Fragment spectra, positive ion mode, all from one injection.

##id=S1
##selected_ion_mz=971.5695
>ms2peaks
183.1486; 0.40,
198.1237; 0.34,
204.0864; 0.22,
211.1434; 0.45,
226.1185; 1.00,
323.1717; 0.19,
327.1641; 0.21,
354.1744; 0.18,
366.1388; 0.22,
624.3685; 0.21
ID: Unassigned. It comes off at 300 s.

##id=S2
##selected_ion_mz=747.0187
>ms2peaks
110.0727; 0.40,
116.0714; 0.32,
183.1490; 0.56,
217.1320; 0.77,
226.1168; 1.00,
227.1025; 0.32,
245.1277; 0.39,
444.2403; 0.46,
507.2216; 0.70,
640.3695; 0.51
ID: By mass alone: 116.0714 C5H10NO2+. It comes off at 279 s.

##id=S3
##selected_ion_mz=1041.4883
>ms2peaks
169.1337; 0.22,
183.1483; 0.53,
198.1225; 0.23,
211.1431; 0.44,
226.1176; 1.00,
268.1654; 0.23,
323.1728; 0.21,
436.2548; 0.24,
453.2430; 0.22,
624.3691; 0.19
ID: By mass alone: 169.1337 C9H17N2O+. It comes off at 300 s.

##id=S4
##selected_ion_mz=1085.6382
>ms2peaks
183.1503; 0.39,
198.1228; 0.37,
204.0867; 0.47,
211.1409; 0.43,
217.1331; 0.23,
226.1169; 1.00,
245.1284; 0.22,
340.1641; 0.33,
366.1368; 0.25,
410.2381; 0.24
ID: No confident match or formula. It comes off at 298 s.

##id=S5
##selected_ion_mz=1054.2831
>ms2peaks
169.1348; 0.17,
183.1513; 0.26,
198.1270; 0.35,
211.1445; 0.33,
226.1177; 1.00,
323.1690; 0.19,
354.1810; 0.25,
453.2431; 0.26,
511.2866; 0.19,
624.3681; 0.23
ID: Not annotated. It comes off at 322 s.

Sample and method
Organism: Homo sapiens
Instrument: maXis
Sample: extract: methanol-water (4:1); material: breast milk; clinical group: healthy; method: positive ESI, C18 RP-UPLC, maXis Impact, 10 uL injection
Tags: breast milk, GNPS, SEED CMI
MassIVE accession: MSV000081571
